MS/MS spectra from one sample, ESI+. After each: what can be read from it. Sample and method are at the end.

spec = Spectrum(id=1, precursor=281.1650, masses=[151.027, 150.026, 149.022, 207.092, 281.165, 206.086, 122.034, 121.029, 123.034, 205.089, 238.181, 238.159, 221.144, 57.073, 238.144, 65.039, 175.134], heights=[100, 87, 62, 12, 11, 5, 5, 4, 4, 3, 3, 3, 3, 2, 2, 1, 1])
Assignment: Ion formula probably C16H23O4+. The selected precursor is its M+2 isotope peak. RT 6.7 min.

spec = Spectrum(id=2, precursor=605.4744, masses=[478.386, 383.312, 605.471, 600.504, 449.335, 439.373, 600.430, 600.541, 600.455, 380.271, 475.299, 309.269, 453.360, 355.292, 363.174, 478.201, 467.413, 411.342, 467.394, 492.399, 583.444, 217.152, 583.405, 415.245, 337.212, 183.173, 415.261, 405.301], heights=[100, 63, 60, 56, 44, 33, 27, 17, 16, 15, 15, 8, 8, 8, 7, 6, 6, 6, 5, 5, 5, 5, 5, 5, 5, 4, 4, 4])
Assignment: Ion formula probably C35H66NaO6+. This ion alone may not settle the call. Much of the strong signal is not assigned to this ion. RT 7.7 min.

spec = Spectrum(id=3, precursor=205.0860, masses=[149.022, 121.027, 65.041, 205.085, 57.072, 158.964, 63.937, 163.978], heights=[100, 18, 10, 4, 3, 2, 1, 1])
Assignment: Ion formula probably C12H13O3+. May be an in-source fragment. RT 7.4 min.

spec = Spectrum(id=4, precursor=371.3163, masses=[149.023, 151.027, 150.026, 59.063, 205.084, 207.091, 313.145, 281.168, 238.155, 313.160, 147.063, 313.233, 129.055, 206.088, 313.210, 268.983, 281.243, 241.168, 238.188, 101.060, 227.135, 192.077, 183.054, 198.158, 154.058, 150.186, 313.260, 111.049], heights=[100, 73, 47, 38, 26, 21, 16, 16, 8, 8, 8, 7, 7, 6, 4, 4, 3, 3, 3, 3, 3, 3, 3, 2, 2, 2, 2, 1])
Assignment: Ion formula probably C22H43O4+. A better scan would help confirm this. Much of the strong signal is not assigned to this ion. RT 6.8 min.

spec = Spectrum(id=5, precursor=579.2952, masses=[301.141, 391.284, 579.290, 484.349, 528.370, 426.300, 409.279, 149.023, 467.323, 279.158, 484.305, 300.189, 253.242, 426.246, 511.364, 233.182, 167.039, 511.342], heights=[100, 13, 12, 12, 11, 9, 6, 5, 4, 3, 2, 2, 2, 2, 2, 1, 1, 1], assignment=["C16H22NaO4+", "", "C32H44NaO8+ (precursor)", "", "", "", "", "C8H5O3+", "", "", "", "", "", "", "", "", "", ""])
Assignment: The ion is C32H44NaO8+. A better scan would help confirm this. RT 7.5 min.

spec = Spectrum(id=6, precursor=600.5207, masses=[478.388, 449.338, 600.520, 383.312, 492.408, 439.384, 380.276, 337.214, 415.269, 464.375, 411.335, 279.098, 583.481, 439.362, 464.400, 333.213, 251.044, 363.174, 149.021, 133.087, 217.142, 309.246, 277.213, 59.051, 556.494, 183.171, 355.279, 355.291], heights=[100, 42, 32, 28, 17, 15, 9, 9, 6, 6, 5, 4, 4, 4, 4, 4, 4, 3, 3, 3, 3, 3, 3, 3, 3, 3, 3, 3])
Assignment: Ion formula probably C35H70NO6+. Much of the strong signal is not assigned to this ion. RT 7.7 min.

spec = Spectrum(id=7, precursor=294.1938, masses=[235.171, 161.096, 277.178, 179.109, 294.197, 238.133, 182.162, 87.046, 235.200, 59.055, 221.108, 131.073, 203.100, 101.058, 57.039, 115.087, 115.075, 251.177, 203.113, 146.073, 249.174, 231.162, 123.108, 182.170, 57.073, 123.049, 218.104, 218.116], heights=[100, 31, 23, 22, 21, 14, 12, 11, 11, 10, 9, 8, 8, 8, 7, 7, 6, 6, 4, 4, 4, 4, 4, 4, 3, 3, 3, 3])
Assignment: Fragments with one fitting formula: 115.087 C5H11N2O+, 115.075 C6H11O2+. RT 7.6 min.

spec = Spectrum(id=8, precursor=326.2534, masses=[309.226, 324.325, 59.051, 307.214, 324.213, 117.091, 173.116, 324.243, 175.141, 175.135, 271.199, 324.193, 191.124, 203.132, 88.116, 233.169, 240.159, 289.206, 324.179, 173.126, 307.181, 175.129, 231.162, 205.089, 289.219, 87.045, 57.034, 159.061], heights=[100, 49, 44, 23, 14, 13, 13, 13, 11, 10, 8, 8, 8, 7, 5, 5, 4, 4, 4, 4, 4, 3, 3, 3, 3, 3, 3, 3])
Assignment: Neutral losses: NH3 to 309.226. Fragments with one fitting formula: 117.091 C6H13O2+. RT 6.9 min.

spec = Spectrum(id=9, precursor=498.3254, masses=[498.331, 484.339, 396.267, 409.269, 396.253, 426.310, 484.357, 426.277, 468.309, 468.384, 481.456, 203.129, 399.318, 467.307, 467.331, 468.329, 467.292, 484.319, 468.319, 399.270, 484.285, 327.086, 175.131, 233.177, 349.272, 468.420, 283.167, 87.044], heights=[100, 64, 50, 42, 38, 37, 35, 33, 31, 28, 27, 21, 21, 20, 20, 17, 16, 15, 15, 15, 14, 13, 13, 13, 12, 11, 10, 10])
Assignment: Fragments with one fitting formula: 87.044 C4H7O2+. RT 7.6 min.

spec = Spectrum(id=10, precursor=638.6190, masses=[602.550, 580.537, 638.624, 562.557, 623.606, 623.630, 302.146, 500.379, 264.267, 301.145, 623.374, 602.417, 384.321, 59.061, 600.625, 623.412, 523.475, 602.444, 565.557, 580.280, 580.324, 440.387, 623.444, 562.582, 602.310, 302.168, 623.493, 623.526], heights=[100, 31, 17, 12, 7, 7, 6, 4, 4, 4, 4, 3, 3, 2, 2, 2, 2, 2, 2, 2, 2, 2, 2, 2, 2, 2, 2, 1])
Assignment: Likely inorganic or metal-containing ion. RT 7.7 min.

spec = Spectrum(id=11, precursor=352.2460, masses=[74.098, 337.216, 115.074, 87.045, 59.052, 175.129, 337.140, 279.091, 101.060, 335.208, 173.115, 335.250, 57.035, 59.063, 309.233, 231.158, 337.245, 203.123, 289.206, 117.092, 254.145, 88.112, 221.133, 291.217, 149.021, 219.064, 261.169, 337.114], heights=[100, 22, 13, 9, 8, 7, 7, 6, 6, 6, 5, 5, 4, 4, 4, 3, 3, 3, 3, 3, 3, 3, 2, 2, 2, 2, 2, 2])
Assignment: Fragments with one fitting formula: 101.060 C5H9O2+, 87.045 C4H7O2+. RT 7.5 min.

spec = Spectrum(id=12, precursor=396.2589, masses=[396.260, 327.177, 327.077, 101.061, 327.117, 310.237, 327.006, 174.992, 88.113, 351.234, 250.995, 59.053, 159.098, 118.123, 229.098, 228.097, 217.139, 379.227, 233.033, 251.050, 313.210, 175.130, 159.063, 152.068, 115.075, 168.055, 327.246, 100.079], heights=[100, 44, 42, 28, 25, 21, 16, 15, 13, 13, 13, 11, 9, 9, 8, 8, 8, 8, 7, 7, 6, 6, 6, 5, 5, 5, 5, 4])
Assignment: Fragments with one fitting formula: 168.055 C10H6N3+, 118.123 C6H16NO+. RT 7.6 min.

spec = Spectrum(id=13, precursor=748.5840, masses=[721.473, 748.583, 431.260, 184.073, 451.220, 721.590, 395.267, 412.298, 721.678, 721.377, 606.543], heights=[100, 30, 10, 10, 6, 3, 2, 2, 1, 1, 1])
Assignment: Ion formula probably C41H83NO8P+. Much of the strong signal is not assigned to this ion. RT 6.9 min.

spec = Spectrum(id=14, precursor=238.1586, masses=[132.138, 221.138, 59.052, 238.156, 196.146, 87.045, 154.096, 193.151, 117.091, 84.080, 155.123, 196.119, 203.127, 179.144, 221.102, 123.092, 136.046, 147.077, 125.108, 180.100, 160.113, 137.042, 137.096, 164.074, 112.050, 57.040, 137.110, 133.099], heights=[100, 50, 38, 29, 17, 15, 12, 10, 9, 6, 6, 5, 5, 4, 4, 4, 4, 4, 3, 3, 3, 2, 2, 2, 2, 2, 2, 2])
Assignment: Ion formula probably C17H20N+. Much of the strong signal is not assigned to this ion. RT 7.5 min.

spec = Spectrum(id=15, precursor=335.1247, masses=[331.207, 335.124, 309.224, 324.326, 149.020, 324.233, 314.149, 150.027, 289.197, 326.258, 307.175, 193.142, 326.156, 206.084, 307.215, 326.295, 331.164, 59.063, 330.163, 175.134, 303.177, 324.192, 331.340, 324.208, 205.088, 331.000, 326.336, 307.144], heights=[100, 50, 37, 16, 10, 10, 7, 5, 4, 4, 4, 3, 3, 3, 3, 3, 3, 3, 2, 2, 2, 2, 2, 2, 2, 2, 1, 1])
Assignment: The ion is C19H20NaO4+. This ion alone may not settle the call. Much of the strong signal is not assigned to this ion. RT 6.9 min.

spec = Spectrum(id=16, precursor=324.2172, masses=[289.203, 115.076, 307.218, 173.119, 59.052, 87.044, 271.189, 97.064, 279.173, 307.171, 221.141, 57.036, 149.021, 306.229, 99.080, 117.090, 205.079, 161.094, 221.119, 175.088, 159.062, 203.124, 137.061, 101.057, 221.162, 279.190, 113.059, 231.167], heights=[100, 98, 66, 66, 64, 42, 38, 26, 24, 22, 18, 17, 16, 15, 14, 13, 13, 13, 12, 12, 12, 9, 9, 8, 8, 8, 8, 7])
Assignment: Ion formula probably C18H30NO4+. RT 7.3 min.

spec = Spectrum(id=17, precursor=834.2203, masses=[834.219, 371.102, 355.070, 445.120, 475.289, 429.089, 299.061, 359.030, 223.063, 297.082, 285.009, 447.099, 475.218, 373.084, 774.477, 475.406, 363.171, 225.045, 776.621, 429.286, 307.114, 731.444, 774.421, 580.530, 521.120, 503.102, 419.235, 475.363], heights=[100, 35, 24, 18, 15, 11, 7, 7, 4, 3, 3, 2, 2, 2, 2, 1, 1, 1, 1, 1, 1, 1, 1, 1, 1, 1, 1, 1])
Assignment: Likely siloxane background ion. RT 7.3 min.

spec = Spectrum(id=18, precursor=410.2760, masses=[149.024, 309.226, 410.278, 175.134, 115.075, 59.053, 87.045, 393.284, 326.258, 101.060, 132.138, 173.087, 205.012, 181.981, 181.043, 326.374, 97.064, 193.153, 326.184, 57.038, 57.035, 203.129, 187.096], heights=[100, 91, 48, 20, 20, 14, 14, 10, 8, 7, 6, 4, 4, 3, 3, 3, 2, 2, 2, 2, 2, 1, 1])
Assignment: Fragments with one fitting formula: 132.138 C7H18NO+, 101.060 C5H9O2+. RT 7.0 min.

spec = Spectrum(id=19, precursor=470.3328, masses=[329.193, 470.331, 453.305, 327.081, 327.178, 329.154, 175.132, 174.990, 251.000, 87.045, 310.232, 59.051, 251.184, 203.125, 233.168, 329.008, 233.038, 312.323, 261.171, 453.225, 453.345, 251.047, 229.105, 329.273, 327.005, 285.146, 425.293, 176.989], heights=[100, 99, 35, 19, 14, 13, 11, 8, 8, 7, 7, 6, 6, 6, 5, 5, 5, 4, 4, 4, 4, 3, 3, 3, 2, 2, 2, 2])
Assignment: Neutral losses: NH3 to 453.305. Fragments with one fitting formula: 87.045 C4H7O2+. RT 7.0 min.

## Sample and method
Species: Mus musculus
Material: lipid standards
Method: QTOF positive mode
Run type: standard
Data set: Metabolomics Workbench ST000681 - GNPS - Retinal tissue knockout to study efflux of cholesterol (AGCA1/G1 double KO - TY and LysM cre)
Tags: Metabolomics Workbench, ST000681, MS analysis
